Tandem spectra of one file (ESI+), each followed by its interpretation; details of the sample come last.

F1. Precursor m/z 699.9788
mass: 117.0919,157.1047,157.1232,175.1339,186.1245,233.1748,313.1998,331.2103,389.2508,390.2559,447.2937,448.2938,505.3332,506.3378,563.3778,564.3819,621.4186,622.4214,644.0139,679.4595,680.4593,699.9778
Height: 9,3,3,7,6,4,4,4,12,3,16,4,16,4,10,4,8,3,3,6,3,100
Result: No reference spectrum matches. Formula: undetermined. Fragments with one fitting formula: 117.0919 C6H13O2+. Elutes at 543 s.

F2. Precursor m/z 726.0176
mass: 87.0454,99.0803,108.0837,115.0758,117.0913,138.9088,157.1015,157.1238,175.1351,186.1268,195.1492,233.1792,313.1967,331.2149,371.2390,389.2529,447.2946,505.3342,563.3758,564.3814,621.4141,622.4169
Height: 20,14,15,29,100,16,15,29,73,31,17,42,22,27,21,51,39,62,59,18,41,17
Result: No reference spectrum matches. Formula: undetermined. Fragments with one fitting formula: 157.1238 C9H17O2+, 157.1015 C12H13+, 87.0454 C4H7O2+. Elutes at 551 s.

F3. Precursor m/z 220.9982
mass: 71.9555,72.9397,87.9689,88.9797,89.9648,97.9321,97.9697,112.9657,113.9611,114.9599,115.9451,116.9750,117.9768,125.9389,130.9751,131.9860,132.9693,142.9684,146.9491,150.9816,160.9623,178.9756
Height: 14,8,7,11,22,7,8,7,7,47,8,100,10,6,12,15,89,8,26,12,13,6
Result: Reads as inorganic or metal-containing ion. Elutes at 739 s.

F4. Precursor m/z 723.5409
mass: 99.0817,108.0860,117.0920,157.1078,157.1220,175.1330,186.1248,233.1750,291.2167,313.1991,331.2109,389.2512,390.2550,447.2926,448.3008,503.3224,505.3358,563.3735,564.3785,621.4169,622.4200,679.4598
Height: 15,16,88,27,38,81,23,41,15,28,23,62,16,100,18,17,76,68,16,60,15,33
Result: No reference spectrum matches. Formula: undetermined. Fragments with one fitting formula: 117.0920 C6H13O2+, 99.0817 C6H11O+. Elutes at 555 s.

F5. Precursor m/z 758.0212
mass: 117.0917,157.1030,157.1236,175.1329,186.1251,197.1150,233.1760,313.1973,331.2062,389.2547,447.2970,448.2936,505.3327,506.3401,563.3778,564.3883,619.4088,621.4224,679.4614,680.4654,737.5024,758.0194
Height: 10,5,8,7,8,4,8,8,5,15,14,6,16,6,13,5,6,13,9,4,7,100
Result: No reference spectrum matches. Formula: undetermined. Fragments with one fitting formula: 157.1236 C9H17O2+, 157.1030 C12H13+. Elutes at 565 s.

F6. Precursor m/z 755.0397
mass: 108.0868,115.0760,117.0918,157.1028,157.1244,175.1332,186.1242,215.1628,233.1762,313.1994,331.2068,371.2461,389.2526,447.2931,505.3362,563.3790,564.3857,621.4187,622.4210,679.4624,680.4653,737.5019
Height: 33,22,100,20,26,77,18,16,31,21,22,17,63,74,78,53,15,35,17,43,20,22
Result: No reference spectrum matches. Formula: undetermined. Fragments with one fitting formula: 157.1028 C12H13+, 117.0918 C6H13O2+. Elutes at 566 s.

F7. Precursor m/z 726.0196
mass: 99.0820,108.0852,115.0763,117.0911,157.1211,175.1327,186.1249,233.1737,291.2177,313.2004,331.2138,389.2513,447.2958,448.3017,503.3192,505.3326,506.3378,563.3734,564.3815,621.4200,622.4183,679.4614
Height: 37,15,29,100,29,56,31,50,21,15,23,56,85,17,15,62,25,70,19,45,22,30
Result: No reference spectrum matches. Formula: undetermined. Fragments with one fitting formula: 115.0763 C6H11O2+. Elutes at 554 s.

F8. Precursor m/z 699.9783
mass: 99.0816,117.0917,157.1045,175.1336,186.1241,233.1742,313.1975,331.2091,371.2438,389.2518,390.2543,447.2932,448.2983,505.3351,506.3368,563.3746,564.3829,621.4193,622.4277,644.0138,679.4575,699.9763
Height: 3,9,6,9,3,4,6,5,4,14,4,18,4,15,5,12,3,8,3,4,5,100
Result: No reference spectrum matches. Formula: undetermined. Fragments with one fitting formula: 99.0816 C6H11O+. Elutes at 542 s.

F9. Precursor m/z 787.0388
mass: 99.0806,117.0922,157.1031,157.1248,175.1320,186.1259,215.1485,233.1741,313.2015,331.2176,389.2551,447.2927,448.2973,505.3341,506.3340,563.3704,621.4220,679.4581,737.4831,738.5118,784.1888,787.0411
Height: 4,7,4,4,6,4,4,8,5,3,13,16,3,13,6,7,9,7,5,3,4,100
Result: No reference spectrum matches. Formula: undetermined. Fragments with one fitting formula: 117.0922 C6H13O2+. Elutes at 578 s.

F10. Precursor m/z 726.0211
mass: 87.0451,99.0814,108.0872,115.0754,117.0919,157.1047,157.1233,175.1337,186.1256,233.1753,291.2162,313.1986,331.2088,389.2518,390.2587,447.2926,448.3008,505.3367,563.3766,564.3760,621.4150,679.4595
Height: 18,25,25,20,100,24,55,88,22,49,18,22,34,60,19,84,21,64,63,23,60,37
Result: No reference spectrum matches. Formula: undetermined. Fragments with one fitting formula: 157.1233 C9H17O2+, 117.0919 C6H13O2+, 99.0814 C6H11O+, 87.0451 C4H7O2+. Elutes at 553 s.

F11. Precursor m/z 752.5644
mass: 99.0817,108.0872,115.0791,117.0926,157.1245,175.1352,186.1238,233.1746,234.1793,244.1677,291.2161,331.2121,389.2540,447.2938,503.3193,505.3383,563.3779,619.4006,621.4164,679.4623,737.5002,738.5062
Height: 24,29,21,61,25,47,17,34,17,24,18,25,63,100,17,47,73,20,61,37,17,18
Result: Ion formula probably C43H79NO7P+. A better scan would help confirm this. Elutes at 565 s.

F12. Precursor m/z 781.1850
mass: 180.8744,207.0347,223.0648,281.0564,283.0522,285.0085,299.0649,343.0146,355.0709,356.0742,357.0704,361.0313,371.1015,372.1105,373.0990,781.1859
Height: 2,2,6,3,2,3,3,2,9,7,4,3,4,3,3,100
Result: Reads as siloxane background ion. Elutes at 602 s.

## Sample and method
Organism: Homo sapiens
Acquired on: maXis
Preparation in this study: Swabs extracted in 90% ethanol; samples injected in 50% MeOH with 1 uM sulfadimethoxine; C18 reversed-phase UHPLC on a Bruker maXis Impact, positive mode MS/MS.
Material: urine
Clinical group: pregnant
Treatment: before probiotic supplement
Method: C18 RP-UHPLC, positive, Bruker maXis Impact
Title: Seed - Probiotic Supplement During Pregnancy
